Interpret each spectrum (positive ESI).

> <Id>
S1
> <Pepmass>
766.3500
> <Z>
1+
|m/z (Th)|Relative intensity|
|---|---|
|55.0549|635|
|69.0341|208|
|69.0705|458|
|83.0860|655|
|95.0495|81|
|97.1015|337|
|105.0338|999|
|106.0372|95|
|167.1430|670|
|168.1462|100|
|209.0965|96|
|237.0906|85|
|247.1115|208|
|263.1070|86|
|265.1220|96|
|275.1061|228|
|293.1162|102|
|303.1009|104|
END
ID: Fragments with one fitting formula: 97.1015 C7H13+, 95.0495 C6H7O+, 83.0860 C6H11+, 69.0705 C5H9+, 69.0341 C4H5O+, 55.0549 C4H7+. No formula scored well. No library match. Observed at 7.0 min.

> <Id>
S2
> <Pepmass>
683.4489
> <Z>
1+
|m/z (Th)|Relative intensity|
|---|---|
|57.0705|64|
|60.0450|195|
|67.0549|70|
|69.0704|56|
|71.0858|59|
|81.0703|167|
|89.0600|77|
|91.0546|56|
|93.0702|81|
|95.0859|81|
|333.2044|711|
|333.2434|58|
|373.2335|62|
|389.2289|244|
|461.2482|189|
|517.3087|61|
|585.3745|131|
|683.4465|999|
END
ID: Fragments with one fitting formula: 95.0859 C7H11+, 93.0702 C7H9+, 91.0546 C7H7+, 89.0600 C4H9O2+, 81.0703 C6H9+, 71.0858 C5H11+, 69.0704 C5H9+, 67.0549 C5H7+, 60.0450 C2H6NO+, 57.0705 C4H9+. No formula scored well. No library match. Observed at 7.1 min.

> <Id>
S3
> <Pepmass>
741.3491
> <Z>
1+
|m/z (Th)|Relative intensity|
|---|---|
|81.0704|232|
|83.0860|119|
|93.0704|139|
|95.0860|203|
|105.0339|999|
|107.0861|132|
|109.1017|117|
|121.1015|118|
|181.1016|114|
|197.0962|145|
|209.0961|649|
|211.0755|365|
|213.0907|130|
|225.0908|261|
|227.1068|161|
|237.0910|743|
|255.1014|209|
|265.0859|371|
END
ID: Fragments with one fitting formula: 109.1017 C8H13+, 107.0861 C8H11+, 95.0860 C7H11+, 93.0704 C7H9+, 83.0860 C6H11+, 81.0704 C6H9+. No formula scored well. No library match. Observed at 7.1 min.

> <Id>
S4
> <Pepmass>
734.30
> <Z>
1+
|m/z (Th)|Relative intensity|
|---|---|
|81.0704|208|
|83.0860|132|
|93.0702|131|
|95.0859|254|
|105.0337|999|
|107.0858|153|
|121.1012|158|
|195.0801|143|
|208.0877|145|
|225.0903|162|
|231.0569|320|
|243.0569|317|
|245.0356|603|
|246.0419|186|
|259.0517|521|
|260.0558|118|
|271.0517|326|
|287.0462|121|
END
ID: Fragments with one fitting formula: 107.0858 C8H11+, 95.0859 C7H11+, 93.0702 C7H9+, 83.0860 C6H11+, 81.0704 C6H9+. No formula scored well. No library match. Observed at 7.1 min.

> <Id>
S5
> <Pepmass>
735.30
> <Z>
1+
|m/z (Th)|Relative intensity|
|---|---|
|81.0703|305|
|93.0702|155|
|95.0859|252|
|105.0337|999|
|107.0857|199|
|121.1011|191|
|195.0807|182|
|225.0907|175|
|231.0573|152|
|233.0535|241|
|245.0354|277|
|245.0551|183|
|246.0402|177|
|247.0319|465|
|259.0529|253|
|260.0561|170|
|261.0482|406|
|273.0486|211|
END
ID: Fragments with one fitting formula: 107.0857 C8H11+, 95.0859 C7H11+, 93.0702 C7H9+, 81.0703 C6H9+. No formula scored well. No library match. Observed at 7.1 min.

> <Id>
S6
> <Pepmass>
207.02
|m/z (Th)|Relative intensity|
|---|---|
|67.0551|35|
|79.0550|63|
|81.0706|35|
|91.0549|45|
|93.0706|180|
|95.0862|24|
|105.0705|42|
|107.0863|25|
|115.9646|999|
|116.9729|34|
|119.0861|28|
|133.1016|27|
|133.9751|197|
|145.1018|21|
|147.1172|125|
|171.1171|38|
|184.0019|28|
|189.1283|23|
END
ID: Fragments with one fitting formula: 79.0550 C6H7+. No formula scored well. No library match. Observed at 7.1 min.

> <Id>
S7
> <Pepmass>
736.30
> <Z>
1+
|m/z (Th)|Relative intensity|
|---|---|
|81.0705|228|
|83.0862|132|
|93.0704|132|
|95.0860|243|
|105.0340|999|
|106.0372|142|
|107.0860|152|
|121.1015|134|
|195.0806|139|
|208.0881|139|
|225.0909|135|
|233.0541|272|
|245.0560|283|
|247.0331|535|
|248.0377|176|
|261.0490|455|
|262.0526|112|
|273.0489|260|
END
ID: Fragments with one fitting formula: 107.0860 C8H11+, 95.0860 C7H11+, 93.0704 C7H9+, 83.0862 C6H11+, 81.0705 C6H9+. No formula scored well. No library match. Observed at 7.1 min.

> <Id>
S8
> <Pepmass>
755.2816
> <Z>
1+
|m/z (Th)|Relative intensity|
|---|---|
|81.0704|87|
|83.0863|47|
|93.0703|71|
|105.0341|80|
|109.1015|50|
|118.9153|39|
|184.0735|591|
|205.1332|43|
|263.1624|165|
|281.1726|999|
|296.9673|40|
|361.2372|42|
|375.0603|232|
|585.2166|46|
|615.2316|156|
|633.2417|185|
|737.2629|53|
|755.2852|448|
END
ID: Fragments with one fitting formula: 93.0703 C7H9+, 81.0704 C6H9+. No formula scored well. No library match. Observed at 7.1 min.

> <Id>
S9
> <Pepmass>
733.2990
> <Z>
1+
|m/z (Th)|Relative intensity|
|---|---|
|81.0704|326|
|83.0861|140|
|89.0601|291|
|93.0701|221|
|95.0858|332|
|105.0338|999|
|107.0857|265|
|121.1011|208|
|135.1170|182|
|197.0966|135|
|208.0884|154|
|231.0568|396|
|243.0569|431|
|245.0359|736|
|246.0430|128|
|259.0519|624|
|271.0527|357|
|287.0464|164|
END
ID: Fragments with one fitting formula: 135.1170 C10H15+, 107.0857 C8H11+, 95.0858 C7H11+, 93.0701 C7H9+, 89.0601 C4H9O2+, 83.0861 C6H11+, 81.0704 C6H9+. Often a marker: 89.0601 (polyethylene glycol unit); isomers are possible. No formula scored well. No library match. Observed at 7.2 min.

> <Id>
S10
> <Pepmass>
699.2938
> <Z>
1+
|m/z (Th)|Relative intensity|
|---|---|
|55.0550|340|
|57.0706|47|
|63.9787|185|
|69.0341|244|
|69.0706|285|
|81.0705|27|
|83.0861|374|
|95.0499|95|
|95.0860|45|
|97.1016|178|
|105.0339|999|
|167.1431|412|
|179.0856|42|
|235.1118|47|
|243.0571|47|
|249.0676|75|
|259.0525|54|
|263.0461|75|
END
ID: Fragments with one fitting formula: 97.1016 C7H13+, 95.0499 C6H7O+, 83.0861 C6H11+, 69.0706 C5H9+, 69.0341 C4H5O+, 55.0550 C4H7+. No formula scored well. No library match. Observed at 7.2 min.

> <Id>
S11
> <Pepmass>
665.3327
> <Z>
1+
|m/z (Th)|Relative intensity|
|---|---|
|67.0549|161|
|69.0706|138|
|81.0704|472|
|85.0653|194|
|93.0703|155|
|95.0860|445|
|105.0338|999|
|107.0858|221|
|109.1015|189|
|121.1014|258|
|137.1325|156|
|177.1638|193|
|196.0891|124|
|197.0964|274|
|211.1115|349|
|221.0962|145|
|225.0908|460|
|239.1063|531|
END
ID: Fragments with one fitting formula: 137.1325 C10H17+, 109.1015 C8H13+, 107.0858 C8H11+, 95.0860 C7H11+, 93.0703 C7H9+, 85.0653 C5H9O+, 81.0704 C6H9+, 69.0706 C5H9+, 67.0549 C5H7+. No formula scored well. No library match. Observed at 7.2 min.

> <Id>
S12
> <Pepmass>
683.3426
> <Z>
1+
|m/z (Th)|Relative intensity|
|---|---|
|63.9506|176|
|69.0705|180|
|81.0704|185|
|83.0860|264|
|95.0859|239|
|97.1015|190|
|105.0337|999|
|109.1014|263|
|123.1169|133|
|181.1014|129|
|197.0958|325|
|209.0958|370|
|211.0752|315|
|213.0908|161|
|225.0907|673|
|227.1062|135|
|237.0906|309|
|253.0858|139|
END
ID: Fragments with one fitting formula: 123.1169 C9H15+, 109.1014 C8H13+, 97.1015 C7H13+, 95.0859 C7H11+, 83.0860 C6H11+, 81.0704 C6H9+, 69.0705 C5H9+. No formula scored well. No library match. Observed at 7.2 min.

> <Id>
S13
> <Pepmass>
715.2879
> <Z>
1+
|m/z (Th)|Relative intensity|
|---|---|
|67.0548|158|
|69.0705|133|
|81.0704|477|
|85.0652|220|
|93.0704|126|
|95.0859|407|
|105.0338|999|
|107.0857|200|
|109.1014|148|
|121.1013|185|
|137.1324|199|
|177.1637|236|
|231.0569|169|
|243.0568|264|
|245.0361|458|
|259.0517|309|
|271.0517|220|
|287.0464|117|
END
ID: Fragments with one fitting formula: 137.1324 C10H17+, 109.1014 C8H13+, 107.0857 C8H11+, 95.0859 C7H11+, 93.0704 C7H9+, 85.0652 C5H9O+, 81.0704 C6H9+, 69.0705 C5H9+, 67.0548 C5H7+. No formula scored well. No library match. Observed at 7.2 min.

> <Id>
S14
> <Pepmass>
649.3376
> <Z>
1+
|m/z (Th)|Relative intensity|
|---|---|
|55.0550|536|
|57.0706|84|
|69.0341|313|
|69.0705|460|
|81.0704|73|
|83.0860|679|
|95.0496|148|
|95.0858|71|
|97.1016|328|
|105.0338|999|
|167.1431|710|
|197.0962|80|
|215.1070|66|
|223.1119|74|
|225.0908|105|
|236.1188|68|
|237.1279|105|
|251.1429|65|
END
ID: Fragments with one fitting formula: 167.1431 C11H19O+, 97.1016 C7H13+, 95.0858 C7H11+, 95.0496 C6H7O+, 83.0860 C6H11+, 81.0704 C6H9+, 69.0705 C5H9+, 69.0341 C4H5O+, 57.0706 C4H9+, 55.0550 C4H7+. No formula scored well. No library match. Observed at 7.2 min.

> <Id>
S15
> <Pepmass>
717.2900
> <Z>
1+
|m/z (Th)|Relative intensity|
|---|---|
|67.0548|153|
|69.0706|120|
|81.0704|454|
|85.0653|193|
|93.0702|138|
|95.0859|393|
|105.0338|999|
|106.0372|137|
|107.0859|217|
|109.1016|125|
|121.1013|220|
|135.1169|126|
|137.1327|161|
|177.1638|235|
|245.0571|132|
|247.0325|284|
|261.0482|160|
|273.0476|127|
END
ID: Fragments with one fitting formula: 137.1327 C10H17+, 135.1169 C10H15+, 109.1016 C8H13+, 107.0859 C8H11+, 95.0859 C7H11+, 93.0702 C7H9+, 85.0653 C5H9O+, 81.0704 C6H9+, 69.0706 C5H9+, 67.0548 C5H7+. No formula scored well. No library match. Observed at 7.2 min.

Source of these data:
Species: Euphorbiaceae
Mass spectrometer: Q-Exactive Plus
Preparation in this study: Crude EtOAc extracts of plant material; LC-MS/MS on Q-Exactive Plus, data-dependent MS2, positive ionisation.
Setting: New Caledonia
Extract: ethyl acetate
Material: plant crude extract
Method: Q-Exactive Plus, ddMS2, positive mode
Data set: New Caledonian Euphorbiaceae part2
